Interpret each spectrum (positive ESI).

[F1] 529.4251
95.0895 9
137.0964 6 C9H13O+
137.1288 7
149.0956 11 C10H13O+
165.0916 100 C10H13O2+
166.0947 6
166.1185 6
174.1168 7
177.0905 12 C11H13O2+
187.1225 19
188.0843 7
201.0950 6
203.1300 11
205.1220 31 C13H17O2+
208.0105 6
213.1261 10
216.1114 13
236.2306 7
247.1713 6
275.2184 7
371.3001 10
377.3440 6
379.3113 16
380.3271 7
381.3247 12
382.3307 6
421.3845 6 C31H49+
427.3498 22
428.3713 6
445.3634 7
507.5042 8
508.4878 22
509.4031 8
509.5227 7
526.2917 7
527.4019 9
Annotation?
Best ion formula, uncertain: C34H57O4+. Class: Prenol lipids. Retention 566 s.

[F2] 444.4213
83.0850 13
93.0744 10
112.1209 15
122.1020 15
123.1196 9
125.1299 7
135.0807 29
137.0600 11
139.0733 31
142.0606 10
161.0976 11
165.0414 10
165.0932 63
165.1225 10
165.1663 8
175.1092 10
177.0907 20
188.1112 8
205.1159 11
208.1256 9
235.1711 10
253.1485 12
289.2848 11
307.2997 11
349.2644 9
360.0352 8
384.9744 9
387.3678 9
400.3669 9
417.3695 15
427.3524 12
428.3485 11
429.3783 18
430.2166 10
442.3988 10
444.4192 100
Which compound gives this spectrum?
Fragments with one fitting formula: 137.0600 C8H9O2+, 135.0807 C9H11O+. No confident formula. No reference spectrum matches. Retention 574 s.

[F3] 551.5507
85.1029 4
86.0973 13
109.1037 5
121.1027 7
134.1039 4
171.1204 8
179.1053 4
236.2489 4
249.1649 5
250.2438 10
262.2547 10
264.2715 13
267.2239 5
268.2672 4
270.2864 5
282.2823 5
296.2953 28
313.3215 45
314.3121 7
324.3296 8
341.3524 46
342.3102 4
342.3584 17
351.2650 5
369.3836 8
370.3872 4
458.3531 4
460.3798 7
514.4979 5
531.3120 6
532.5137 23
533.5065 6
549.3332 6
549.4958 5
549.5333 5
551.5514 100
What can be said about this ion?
Best ion formula, uncertain: C35H71N2O2+. Retention 580 s.

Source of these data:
Organism or sample type: Homo sapiens
Mass spectrometer: maXis impact HD
Study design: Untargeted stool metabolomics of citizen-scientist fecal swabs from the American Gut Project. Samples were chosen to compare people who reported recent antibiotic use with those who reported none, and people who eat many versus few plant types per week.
Extract: 90% ethanol-water
Method: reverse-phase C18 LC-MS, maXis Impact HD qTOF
Material: stool (fecal swab)
Dataset: American Gut Phase 1 - Metabolomics
Tags: human, stool, fecal, metabolome
